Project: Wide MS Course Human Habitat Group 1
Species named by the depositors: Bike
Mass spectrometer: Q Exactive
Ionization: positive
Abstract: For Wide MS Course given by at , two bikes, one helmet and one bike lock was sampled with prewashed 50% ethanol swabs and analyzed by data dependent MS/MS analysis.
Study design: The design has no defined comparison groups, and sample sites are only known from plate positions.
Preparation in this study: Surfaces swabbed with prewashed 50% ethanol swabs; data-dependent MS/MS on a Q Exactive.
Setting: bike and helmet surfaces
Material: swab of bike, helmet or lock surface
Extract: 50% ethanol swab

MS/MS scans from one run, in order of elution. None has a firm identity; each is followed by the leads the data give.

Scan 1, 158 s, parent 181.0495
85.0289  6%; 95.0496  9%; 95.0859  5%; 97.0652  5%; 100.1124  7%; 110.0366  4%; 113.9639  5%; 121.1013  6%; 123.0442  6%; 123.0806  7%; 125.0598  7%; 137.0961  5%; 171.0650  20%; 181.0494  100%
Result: The ion is C9H9O4+.

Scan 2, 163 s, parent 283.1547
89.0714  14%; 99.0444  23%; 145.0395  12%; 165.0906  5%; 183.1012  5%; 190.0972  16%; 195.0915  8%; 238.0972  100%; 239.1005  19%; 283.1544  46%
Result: Best ion formula, uncertain: C15H23O5+. This scan alone may not settle the call. Some main peaks are unassigned, so the spectrum may be mixed.

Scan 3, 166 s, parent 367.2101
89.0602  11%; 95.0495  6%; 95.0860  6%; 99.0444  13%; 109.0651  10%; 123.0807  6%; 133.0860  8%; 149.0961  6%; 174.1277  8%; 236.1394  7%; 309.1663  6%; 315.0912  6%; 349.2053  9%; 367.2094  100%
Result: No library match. No formula scored well. By mass alone: 174.1277 C12H16N+, 149.0961 C10H13O+, 133.0860 C6H13O3+, 123.0807 C8H11O+, 109.0651 C7H9O+, 99.0444 C5H7O2+, 95.0860 C7H11+, 95.0495 C6H7O+, 89.0602 C4H9O2+. Often a marker: 133.0860 (polyethylene glycol unit), 89.0602 (polyethylene glycol unit); isomers are possible.

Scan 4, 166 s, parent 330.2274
137.0597  57% C8H9O2+; 149.0597  37% C9H9O2+; 151.0753  100% C9H11O2+; 163.0753  28% C10H11O2+; 189.0910  34%; 209.1203  55%; 227.1064  35%; 249.1482  23% C15H21O3+ loss of C2H11NO2; 251.1639  36% C15H23O3+ loss of C2H9NO2; 255.1012  36%; 267.1588  100% C15H23O4+ loss of C2H9NO; 268.1623  22%; 287.1275  42%; 315.0859  83%
Result: Likely formula C17H28O5 ([M+NH4]+, ion C17H32NO5+). Confidence 0.79.

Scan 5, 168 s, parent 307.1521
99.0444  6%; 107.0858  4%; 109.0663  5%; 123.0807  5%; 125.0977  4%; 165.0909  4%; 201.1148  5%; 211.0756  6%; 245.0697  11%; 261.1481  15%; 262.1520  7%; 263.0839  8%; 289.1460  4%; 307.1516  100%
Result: The ion is C15H24NaO5+. This scan alone may not settle the call.

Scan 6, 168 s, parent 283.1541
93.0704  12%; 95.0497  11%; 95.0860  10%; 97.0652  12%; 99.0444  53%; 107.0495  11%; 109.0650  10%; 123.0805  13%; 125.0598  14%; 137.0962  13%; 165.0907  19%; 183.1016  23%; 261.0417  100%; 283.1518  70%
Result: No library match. No formula scored well. Precursor loses C6H10O4 to 137.0962. By mass alone: 137.0962 C9H13O+, 125.0598 C7H9O2+, 123.0805 C8H11O+, 109.0650 C7H9O+, 107.0495 C7H7O+, 99.0444 C5H7O2+, 97.0652 C6H9O+, 95.0860 C7H11+, 95.0497 C6H7O+, 93.0704 C7H9+.

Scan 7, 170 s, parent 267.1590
99.0444  35% C5H7O2+; 109.0650  24% C7H9O+; 123.0805  27% C8H11O+; 125.0598  26% C7H9O2+; 125.0962  26% C8H13O+; 189.1273  24% C13H17O+ loss of C2H6O3; 191.1065  32% C12H15O2+ loss of C3H8O2; 209.1170  100% C12H17O3+ loss of C3H6O; 227.0588  30%; 231.1376  30% C15H19O2+ loss of 2 H2O; 245.0694  62%; 249.1482  61% C15H21O3+ loss of H2O; 263.0798  29%; 267.1579  43% precursor
Result: Likely formula C15H22O4 ([M+H]+, ion C15H23O4+). Confidence 0.79.

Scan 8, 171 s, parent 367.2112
81.0705  3% C6H9+; 93.0703  4% C7H9+; 95.0506  3%; 99.0444  5% C5H7O2+; 107.0858  4% C8H11+; 109.0650  4% C7H9O+; 123.0821  3%; 125.0614  3%; 125.0964  3% C8H13O+; 127.0756  3% C7H11O2+; 165.0910  3% C10H13O2+; 349.1989  13% C18H30NaO5+ loss of H2O; 350.2023  3%; 367.2091  100% precursor
Result: Best ion formula, uncertain: C18H32NaO6+. Confidence 0.77.

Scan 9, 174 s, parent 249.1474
89.0602  100%; 95.0496  27% C6H7O+; 99.0445  30% C5H7O2+; 105.0702  36% C8H9+; 107.0858  29% C8H11+; 109.0663  28%; 119.0856  28% C9H11+; 123.0806  29% C8H11O+; 131.0855  30% C10H11+; 133.0861  27%; 145.1010  30% C11H13+; 159.0803  30% C11H11O+ loss of C4H10O2; 163.1118  38% C11H15O+ loss of C4H6O2; 191.1063  32% C12H15O2+ loss of C3H6O
Result: Likely formula C15H20O3 ([M+H]+, ion C15H21O3+). Confidence 0.85.

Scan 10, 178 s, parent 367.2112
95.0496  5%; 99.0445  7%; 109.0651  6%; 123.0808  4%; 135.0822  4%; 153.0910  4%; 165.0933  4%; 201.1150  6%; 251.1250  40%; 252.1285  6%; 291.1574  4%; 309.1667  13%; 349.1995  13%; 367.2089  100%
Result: Likely magnesium adduct ion: MgC16H36O5Cl+. Confidence 0.67.

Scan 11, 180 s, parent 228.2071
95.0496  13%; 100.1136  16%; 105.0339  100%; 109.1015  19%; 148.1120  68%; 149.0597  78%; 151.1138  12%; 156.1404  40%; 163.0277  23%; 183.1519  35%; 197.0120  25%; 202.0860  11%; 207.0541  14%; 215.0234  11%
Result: Best ion formula, uncertain: C12H26N3O+. This scan alone may not settle the call. Some main peaks are unassigned, so the spectrum may be mixed.

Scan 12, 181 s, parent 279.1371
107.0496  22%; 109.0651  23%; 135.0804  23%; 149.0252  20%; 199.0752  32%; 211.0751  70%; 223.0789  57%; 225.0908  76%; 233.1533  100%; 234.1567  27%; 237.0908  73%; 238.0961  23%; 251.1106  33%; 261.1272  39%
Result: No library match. No formula scored well. Precursor loses H2O to 261.1272, C3H6 to 237.0908, C5H8 to 211.0751. By mass alone: 135.0804 C9H11O+, 109.0651 C7H9O+, 107.0496 C7H7O+.

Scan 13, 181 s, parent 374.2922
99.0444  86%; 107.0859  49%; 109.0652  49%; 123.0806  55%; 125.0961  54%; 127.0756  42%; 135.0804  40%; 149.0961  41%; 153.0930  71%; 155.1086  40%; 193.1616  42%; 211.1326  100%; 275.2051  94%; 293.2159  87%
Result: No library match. No formula scored well. By mass alone: 149.0961 C10H13O+, 135.0804 C9H11O+, 127.0756 C7H11O2+, 125.0961 C8H13O+, 123.0806 C8H11O+, 109.0652 C7H9O+, 107.0859 C8H11+, 99.0444 C5H7O2+.

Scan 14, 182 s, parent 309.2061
93.0703  17% C7H9+; 99.0444  29% C5H7O2+; 107.0870  20%; 109.0663  19%; 115.0868  43%; 121.1014  17%; 123.0806  20% C8H11O+; 125.0963  20% C8H13O+; 127.0754  16% C7H11O2+; 127.1118  17% C8H15O+; 188.0705  100%; 189.0745  17%; 202.0862  24%; 309.2022  23%
Result: Best ion formula, uncertain: C18H29O4+. Confidence 0.81.

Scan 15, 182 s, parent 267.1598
81.0704  7% C6H9+; 93.0703  6% C7H9+; 99.0444  13% C5H7O2+; 107.0859  7% C8H11+; 109.0650  8% C7H9O+; 123.0806  7% C8H11O+; 174.1024  20%; 191.1068  8% C12H15O2+ loss of C3H8O2; 195.0945  18%; 207.1014  19% C12H15O3+ loss of C3H8O; 231.1414  7%; 245.0474  6%; 249.1476  8% C15H21O3+ loss of H2O; 267.1596  100% precursor
Result: The ion is C15H23O4+. Confidence 0.99.

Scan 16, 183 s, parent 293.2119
88.0762  18%; 89.0602  50%; 93.0703  17% C7H9+; 95.0859  22% C7H11+; 99.0444  28% C5H7O2+; 107.0859  22% C8H11+; 109.1014  18% C8H13+; 123.0806  23% C8H11O+; 125.0962  20% C8H13O+; 133.0860  19%; 146.0600  70%; 195.0911  22%; 202.0497  30%; 207.1015  100% C12H15O3+ loss of C6H14
Result: Best ion formula, uncertain: C18H29O3+. This scan alone may not settle the call. Confidence 0.77.

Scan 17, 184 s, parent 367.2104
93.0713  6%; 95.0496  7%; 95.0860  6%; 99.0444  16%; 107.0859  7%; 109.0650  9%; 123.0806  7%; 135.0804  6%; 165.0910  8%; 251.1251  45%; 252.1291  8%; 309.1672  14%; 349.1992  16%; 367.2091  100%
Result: Likely magnesium adduct ion: MgC16H36O5Cl+. Confidence 0.67.

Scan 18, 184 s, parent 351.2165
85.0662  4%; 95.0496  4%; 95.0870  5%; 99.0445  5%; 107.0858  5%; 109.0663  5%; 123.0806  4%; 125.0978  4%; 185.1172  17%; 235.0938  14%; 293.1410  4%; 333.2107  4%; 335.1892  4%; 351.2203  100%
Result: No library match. No formula scored well. By mass alone: 123.0806 C8H11O+, 107.0858 C8H11+, 99.0445 C5H7O2+, 95.0496 C6H7O+.

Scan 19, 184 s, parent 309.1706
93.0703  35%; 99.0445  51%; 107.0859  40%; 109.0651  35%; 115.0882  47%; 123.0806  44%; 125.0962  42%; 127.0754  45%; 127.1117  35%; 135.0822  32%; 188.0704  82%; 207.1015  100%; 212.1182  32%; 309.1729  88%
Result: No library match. No formula scored well. By mass alone: 127.1117 C8H15O+, 127.0754 C7H11O2+, 125.0962 C8H13O+, 123.0806 C8H11O+, 109.0651 C7H9O+, 107.0859 C8H11+, 99.0445 C5H7O2+, 93.0703 C7H9+.

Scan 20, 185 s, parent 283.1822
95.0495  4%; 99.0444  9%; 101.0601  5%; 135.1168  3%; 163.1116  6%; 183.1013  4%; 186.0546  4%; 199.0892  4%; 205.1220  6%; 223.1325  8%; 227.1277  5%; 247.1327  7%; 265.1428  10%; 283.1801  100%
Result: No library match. No formula scored well. By mass alone: 135.1168 C10H15+, 95.0495 C6H7O+.

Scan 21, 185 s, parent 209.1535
93.0702  18% C7H9+; 99.0444  26% C5H7O2+; 105.0338  46% C7H5O+; 105.0702  17% C8H9+; 107.0858  18% C8H11+; 109.0650  35% C7H9O+; 123.0805  18% C8H11O+ loss of C5H10O; 133.1011  19% C10H13+ loss of C3H8O2; 145.1011  35% C11H13+ loss of C2H8O2; 149.0596  100%; 151.1116  18% C10H15O+ loss of C3H6O; 153.0908  21% C9H13O2+ loss of C4H8; 163.1115  33% C11H15O+ loss of C2H6O; 191.1064  46%
Result: Likely formula C13H20O2 ([M+H]+, ion C13H21O2+). Confidence 0.94.

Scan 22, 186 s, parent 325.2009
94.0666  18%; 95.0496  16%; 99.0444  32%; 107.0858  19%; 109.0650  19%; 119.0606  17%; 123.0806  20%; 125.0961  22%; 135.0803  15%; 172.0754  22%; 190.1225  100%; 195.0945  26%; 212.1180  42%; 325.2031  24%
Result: Best ion formula, uncertain: C18H29O5+. This scan alone may not settle the call.

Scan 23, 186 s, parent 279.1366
107.0494  12% C7H7O+; 117.0702  10% C9H9+; 135.0804  11% C9H11O+; 188.0705  24%; 199.0754  10% C13H11O2+ loss of C6H8; 211.0752  67% C14H11O2+ loss of C5H8; 212.0785  12%; 216.0654  18%; 223.0749  8% C15H11O2+ loss of C4H8; 225.0907  59% C15H13O2+ loss of C4H6; 226.0940  12%; 237.0907  60% C16H13O2+ loss of C3H6; 238.0946  14%; 279.1371  100% precursor
Result: Tentatively Oc1ccc2cc1Oc1ccc(cc1)CCC=CC=CC2 or a related isomer (C19H18O2, [M+H]+). Confidence 0.51.
Chance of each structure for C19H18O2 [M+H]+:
Oc1ccc2cc1Oc1ccc(cc1)CCC=CC=CC2 (41%)
Oc1ccc2cc1-c1cc(ccc1O)CCC=CC=CC2 (3%)
something else (56%)

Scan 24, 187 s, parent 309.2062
85.0654  27% C5H9O+; 93.0704  32% C7H9+; 95.0859  30% C7H11+; 99.0445  61% C5H7O2+; 107.0858  44% C8H11+; 109.0651  40% C7H9O+; 119.0859  27% C9H11+; 121.1028  32%; 123.0806  39% C8H11O+; 125.0962  44% C8H13O+; 127.1118  33% C8H15O+; 135.0804  29% C9H11O+; 207.1015  100% C12H15O3+; 212.1179  28%
Result: Likely formula C18H28O4 ([M+H]+, ion C18H29O4+). Confidence 0.72.

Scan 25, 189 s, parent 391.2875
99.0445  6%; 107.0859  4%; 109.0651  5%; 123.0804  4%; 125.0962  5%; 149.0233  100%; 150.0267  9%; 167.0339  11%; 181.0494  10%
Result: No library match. Ranked ion formulas (unconfirmed): C21H43O4S+ 0.63. The first would be C21H42O4S as [M+H]+. Under C21H43O4S+: peaks explained: 125.0962 C8H13O+, 123.0804 C8H11O+, 109.0651 C7H9O+, 107.0859 C8H11+, 99.0445 C5H7O2+.

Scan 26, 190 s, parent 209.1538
93.0703  17% C7H9+; 99.0444  30% C5H7O2+; 105.0338  26% C7H5O+; 107.0858  21% C8H11+; 109.0651  17% C7H9O+; 121.1013  18%; 123.0806  16% C8H11O+ loss of C5H10O; 133.1012  18% C10H13+ loss of C3H8O2; 149.0597  56%; 149.0960  17% C10H13O+ loss of C3H8O; 151.1117  18% C10H15O+ loss of C3H6O; 153.0909  25% C9H13O2+ loss of C4H8; 165.1273  100% C11H17O+ loss of C2H4O; 209.1534  56% precursor
Result: Likely formula C13H20O2 ([M+H]+, ion C13H21O2+). Confidence 0.86.

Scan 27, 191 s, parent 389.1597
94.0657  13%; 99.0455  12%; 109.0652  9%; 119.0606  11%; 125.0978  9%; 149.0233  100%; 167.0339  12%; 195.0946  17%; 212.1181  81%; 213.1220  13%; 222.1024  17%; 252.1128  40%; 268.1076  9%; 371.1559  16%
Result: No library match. No formula scored well. By mass alone: 119.0606 C7H7N2+, 109.0652 C7H9O+, 94.0657 C6H8N+.

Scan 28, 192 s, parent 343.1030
99.0444  6% C5H7O2+; 109.0651  5% C7H9O+; 127.0754  4% C7H11O2+; 137.0599  6% C8H9O2+; 140.0467  7%; 155.0703  6% C8H11O3+; 163.0753  6% C10H11O2+; 181.0495  100% C9H9O4+; 182.0529  12%
Result: Likely formula C15H20O10 ([M+H-H2O]+, ion C15H19O9+). This scan alone may not settle the call. Confidence 0.72.
Chance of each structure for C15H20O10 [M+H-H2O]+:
COc1cc(C(=O)OCC2OC(O)C(O)C(O)C2O)cc(OC)c1O (37%)
Benzoic acid + 1O, 2MeO, O-Hex, COc1cc(C(=O)OC2OC(CO)C(O)C(O)C2O)cc(OC)c1O (7%)
COc1cc(C(=O)OC2C(O)OC(CO)C(O)C2O)cc(OC)c1O (3%)
something else (53%)

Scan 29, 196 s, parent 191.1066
105.0702  10% C8H9+ loss of C4H6O2; 107.0858  13% C8H11+ loss of C4H4O2; 109.1015  9% C8H13+ loss of C4H2O2; 119.0857  9% C9H11+ loss of C3H4O2; 121.1013  11%; 133.1012  83% C10H13+ loss of C2H2O2; 134.1045  10%; 135.1168  14% C10H15+ loss of C2O2; 137.0961  16% C9H13O+ loss of C3H2O; 149.1324  12%; 161.0597  7% C10H9O2+ loss of C2H6; 173.1323  9%; 175.0752  11% C11H11O2+ loss of CH4; 191.1065  100% precursor
Result: The ion is C12H15O2+. This scan alone may not settle the call. Confidence 0.98.
